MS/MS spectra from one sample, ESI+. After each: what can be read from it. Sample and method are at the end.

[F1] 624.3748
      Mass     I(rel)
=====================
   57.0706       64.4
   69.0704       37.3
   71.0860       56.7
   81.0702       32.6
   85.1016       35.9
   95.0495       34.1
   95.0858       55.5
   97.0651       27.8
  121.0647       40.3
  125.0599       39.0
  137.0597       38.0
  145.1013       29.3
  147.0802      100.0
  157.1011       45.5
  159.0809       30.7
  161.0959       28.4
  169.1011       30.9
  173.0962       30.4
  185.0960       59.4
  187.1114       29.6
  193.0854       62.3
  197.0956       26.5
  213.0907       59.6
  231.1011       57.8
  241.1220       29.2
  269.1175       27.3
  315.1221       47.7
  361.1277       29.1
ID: Low-mass fragments fit 169.1011 C13H13+, 157.1011 C12H13+, 145.1013 C11H13+, 125.0599 C7H9O2+, 121.0647 C8H9O+, 97.0651 C6H9O+, 95.0858 C7H11+, 95.0495 C6H7O+, 85.1016 C6H13+, 81.0702 C6H9+, 71.0860 C5H11+, 69.0704 C5H9+, 57.0706 C4H9+. No confident formula. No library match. RT = 7.1 min

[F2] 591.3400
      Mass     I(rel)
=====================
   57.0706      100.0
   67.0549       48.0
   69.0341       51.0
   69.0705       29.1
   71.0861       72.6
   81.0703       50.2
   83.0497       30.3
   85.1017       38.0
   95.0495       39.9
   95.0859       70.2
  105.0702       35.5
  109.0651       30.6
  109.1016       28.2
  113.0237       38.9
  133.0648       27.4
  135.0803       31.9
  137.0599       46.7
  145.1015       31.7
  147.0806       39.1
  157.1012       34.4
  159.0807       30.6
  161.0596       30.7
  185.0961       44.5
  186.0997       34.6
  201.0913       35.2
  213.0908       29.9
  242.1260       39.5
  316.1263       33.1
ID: Low-mass fragments fit 157.1012 C12H13+, 145.1015 C11H13+, 113.0237 C5H5O3+, 109.1016 C8H13+, 109.0651 C7H9O+, 105.0702 C8H9+, 95.0859 C7H11+, 95.0495 C6H7O+, 85.1017 C6H13+, 83.0497 C5H7O+, 81.0703 C6H9+, 71.0861 C5H11+, 69.0705 C5H9+, 69.0341 C4H5O+, 67.0549 C5H7+, 57.0706 C4H9+. No confident formula. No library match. RT = 7.1 min

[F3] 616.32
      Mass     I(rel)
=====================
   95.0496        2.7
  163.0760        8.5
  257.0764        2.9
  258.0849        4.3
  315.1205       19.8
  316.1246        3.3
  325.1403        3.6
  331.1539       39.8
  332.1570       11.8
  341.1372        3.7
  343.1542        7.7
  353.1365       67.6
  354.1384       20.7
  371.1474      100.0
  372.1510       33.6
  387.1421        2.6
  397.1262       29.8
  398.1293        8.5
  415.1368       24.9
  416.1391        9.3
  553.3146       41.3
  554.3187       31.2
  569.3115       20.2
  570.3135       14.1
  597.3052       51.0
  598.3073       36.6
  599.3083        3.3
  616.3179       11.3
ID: Ion formula probably C32H48NaO10+. The selected precursor is its M+1 isotope peak. RT = 7.1 min

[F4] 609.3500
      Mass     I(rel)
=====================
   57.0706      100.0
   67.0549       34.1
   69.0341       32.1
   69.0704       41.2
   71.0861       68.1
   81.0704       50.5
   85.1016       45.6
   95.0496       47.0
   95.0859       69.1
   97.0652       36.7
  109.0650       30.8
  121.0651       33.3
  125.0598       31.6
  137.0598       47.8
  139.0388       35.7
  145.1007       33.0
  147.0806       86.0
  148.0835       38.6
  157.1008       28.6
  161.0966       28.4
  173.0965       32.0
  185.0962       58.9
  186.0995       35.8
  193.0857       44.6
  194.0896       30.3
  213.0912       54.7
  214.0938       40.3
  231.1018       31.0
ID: Low-mass fragments fit 157.1008 C12H13+, 145.1007 C11H13+, 125.0598 C7H9O2+, 121.0651 C8H9O+, 109.0650 C7H9O+, 97.0652 C6H9O+, 95.0859 C7H11+, 95.0496 C6H7O+, 85.1016 C6H13+, 81.0704 C6H9+, 71.0861 C5H11+, 69.0704 C5H9+, 69.0341 C4H5O+, 67.0549 C5H7+, 57.0706 C4H9+. No confident formula. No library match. RT = 7.1 min

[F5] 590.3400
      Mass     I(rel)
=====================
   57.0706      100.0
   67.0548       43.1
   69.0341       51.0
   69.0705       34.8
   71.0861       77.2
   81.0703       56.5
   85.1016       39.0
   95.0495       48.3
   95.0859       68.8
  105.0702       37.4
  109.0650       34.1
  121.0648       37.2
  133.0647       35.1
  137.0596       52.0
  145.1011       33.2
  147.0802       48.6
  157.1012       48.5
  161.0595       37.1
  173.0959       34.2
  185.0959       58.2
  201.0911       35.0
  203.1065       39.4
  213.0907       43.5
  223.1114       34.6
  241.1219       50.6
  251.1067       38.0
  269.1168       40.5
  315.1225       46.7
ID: Low-mass fragments fit 157.1012 C12H13+, 145.1011 C11H13+, 121.0648 C8H9O+, 109.0650 C7H9O+, 105.0702 C8H9+, 95.0859 C7H11+, 95.0495 C6H7O+, 85.1016 C6H13+, 81.0703 C6H9+, 71.0861 C5H11+, 69.0705 C5H9+, 69.0341 C4H5O+, 67.0548 C5H7+, 57.0706 C4H9+. No confident formula. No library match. RT = 7.1 min

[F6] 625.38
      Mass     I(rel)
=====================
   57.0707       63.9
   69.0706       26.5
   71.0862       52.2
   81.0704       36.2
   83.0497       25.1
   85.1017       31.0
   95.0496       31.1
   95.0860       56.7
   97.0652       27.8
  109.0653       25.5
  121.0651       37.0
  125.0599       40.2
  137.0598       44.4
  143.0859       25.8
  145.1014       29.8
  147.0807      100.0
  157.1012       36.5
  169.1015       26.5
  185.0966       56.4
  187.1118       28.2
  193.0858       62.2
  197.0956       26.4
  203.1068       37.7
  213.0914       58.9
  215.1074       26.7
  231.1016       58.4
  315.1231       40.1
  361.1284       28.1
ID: Low-mass fragments fit 169.1015 C13H13+, 157.1012 C12H13+, 145.1014 C11H13+, 143.0859 C11H11+, 125.0599 C7H9O2+, 121.0651 C8H9O+, 109.0653 C7H9O+, 97.0652 C6H9O+, 95.0860 C7H11+, 95.0496 C6H7O+, 85.1017 C6H13+, 83.0497 C5H7O+, 81.0704 C6H9+, 71.0862 C5H11+, 69.0706 C5H9+, 57.0707 C4H9+. No confident formula. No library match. RT = 7.1 min

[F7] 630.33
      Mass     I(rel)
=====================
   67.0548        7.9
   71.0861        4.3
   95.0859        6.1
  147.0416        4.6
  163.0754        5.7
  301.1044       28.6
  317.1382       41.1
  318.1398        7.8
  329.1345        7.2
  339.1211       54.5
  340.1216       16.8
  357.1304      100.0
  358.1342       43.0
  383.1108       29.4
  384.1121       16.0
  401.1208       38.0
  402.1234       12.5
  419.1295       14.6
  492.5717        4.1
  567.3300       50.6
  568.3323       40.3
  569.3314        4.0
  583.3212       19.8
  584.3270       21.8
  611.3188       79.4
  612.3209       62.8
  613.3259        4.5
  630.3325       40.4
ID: Ion formula probably C33H50NaO10+. The selected precursor is its M+1 isotope peak. RT = 7.1 min

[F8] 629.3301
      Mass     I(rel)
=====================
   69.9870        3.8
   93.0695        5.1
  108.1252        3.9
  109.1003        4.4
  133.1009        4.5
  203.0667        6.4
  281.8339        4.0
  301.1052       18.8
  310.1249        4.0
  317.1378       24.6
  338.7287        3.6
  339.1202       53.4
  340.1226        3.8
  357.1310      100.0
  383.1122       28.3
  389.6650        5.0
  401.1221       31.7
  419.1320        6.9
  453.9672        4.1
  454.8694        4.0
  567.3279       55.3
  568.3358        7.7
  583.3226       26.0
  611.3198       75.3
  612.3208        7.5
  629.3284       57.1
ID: Low-mass fragments fit 93.0695 C7H9+. No confident formula. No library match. RT = 7.1 min

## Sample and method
Species: Euphorbiaceae
Mass spectrometer: Q-Exactive Plus
Preparation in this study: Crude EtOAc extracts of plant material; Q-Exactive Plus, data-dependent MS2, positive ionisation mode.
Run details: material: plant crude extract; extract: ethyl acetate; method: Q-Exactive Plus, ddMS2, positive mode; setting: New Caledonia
Study: New Caledonian Euphorbiaceae part1
Repository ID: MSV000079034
